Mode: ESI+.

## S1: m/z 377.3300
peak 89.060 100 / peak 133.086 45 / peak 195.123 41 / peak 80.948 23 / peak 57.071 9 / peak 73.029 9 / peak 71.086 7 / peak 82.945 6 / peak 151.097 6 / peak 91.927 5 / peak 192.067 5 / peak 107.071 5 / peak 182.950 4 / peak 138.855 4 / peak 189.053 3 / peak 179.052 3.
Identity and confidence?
By mass alone: 89.060 C4H9O2+, 73.029 C3H5O2+, 71.086 C5H11+, 57.071 C4H9+. RT = 5.1 min

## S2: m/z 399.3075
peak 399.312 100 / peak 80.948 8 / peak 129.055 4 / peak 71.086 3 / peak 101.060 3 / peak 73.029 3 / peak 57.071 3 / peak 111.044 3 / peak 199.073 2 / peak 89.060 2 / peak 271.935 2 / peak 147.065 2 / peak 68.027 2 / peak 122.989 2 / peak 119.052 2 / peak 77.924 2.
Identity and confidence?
By mass alone: 111.044 C6H7O2+, 101.060 C5H9O2+, 89.060 C4H9O2+, 73.029 C3H5O2+, 71.086 C5H11+, 57.071 C4H9+. RT = 5.1 min

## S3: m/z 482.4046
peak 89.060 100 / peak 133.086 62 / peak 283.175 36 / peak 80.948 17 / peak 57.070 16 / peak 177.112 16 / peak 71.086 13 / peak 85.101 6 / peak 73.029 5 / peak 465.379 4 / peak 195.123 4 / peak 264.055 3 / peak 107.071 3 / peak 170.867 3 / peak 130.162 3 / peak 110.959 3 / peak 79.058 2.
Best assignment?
C25H56NO7+; most likely C25H52O7 as [M+NH4]+. No structure assigned. Likely class: Organooxygen compounds. Estimated probability 0.90. RT = 5.1 min.
Peaks: m/z 465.379 C25H53O7+ (loss of NH3); m/z 283.175 C12H27O7+ (loss of C13H29N); m/z 85.101 C6H13+; m/z 73.029 C3H5O2+; m/z 71.086 C5H11+; m/z 57.070 C4H9+
Possible structures for C25H52O7 [M+NH4]+ (probability): CCCCCCCCCCCCCOCCOCCOCCOCCOCCOCCO (28%); CCCCCCCCCCCC(C)OCCOCCOCCOCCOCCOCCO (in silico) (6%); none of these (66%)

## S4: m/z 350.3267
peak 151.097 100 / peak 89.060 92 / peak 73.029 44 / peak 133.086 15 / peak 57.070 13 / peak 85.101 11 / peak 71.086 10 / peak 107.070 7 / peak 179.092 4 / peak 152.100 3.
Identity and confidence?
[M+NH4]+ of C19H40O4; a weak lead is 2-[2-(2-tridecoxyethoxy)ethoxy]ethanol, CCCCCCCCCCCCCOCCOCCOCCO or something close to it. Likely class: Organooxygen compounds. Estimated probability 0.64. RT = 5.2 min.
Peaks: m/z 151.097 C6H15O4+ (loss of C13H29N); m/z 107.070 C4H11O3+; m/z 85.101 C6H13+; m/z 73.029 C3H5O2+; m/z 71.086 C5H11+; m/z 57.070 C4H9+
Possible structures for C19H40O4 [M+NH4]+ (probability): 2-[2-(2-tridecoxyethoxy)ethoxy]ethanol, CCCCCCCCCCCCCOCCOCCOCCO (64%); 2-[2-[2-(11-methyldodecoxy)ethoxy]ethoxy]ethanol, CC(C)CCCCCCCCCCOCCOCCOCCO (3%); none of these (33%)

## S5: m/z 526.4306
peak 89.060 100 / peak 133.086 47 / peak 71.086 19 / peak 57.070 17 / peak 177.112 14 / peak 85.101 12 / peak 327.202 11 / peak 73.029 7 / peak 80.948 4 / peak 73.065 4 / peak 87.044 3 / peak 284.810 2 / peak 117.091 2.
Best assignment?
[M+NH4]+ of C27H56O8; probably CCCCCCCCCCCCCOCCOCCOCCOCCOCCOCCOCCO or a near isomer. Estimated probability 0.70. RT = 5.2 min.
Peaks: m/z 327.202 C14H31O8+ (loss of C13H29N); m/z 85.101 C6H13+; m/z 73.029 C3H5O2+; m/z 71.086 C5H11+; m/z 57.070 C4H9+
Possible structures for C27H56O8 [M+NH4]+ (probability): CCCCCCCCCCCCCOCCOCCOCCOCCOCCOCCOCCO (70%); CC(C)CCCCCCCCCCOCCOCCOCCOCCOCCOCCOCCO (4%); none of these (26%)

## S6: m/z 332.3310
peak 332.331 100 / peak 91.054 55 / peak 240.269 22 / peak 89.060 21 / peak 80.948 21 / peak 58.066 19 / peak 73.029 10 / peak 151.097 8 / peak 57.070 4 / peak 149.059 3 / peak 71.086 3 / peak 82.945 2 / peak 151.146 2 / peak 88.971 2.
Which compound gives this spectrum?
[M]+ of C23H42N; probably Benzyl-dimethyl-tetradecylammonium, CCCCCCCCCCCCCC[N+](C)(C)Cc1ccccc1 or a near isomer. This scan alone may not settle the call. Estimated probability 0.90. RT = 5.2 min.
Peaks: m/z 332.331 C23H42N+ (precursor); m/z 240.269 C16H34N+ (loss of C7H8); m/z 91.054 C7H7+; m/z 71.086 C5H11+; m/z 58.066 C3H8N+; m/z 57.070 C4H9+
Possible structures for C23H42N [M]+ (probability): Benzyl-dimethyl-tetradecylammonium, CCCCCCCCCCCCCC[N+](C)(C)Cc1ccccc1 (90%); none of these (10%)

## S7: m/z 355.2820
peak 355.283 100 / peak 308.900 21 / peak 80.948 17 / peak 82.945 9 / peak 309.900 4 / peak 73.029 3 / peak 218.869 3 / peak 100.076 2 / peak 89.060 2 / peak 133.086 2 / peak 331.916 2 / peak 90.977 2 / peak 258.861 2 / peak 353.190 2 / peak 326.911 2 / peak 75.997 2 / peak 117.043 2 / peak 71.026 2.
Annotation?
Ion formula probably C19H40NaO4+. This scan alone may not settle the call. RT = 5.2 min

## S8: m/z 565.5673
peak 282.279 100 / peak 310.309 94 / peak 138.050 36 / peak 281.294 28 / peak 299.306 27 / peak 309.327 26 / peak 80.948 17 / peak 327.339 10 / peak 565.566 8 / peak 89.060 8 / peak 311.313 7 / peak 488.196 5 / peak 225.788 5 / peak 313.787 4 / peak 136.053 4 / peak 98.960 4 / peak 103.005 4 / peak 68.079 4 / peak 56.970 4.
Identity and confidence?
[M+H]+ of C36H72N2O2; probably N-[2-(hexadecanoylamino)ethyl]octadecanamide, CCCCCCCCCCCCCCCCCC(=O)NCCNC(=O)CCCCCCCCCCCCCCC or a near isomer. Estimated probability 0.72. RT = 5.2 min.
Peaks: m/z 565.566 C36H73N2O2+ (precursor); m/z 327.339 C20H43N2O+; m/z 310.309 C20H40NO+; m/z 309.327 C20H41N2+; m/z 299.306 C18H39N2O+; m/z 282.279 C18H36NO+; m/z 281.294 C18H37N2+
Possible structures for C36H72N2O2 [M+H]+ (probability): N-[2-(hexadecanoylamino)ethyl]octadecanamide, CCCCCCCCCCCCCCCCCC(=O)NCCNC(=O)CCCCCCCCCCCCCCC (72%); none of these (28%)

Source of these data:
MS platform: Q Exactive
Study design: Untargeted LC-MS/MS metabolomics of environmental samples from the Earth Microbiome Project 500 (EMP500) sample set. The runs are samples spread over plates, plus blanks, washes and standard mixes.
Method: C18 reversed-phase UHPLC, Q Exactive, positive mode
Run type: blank
Project: EMP 500 Metabolomics
Accession: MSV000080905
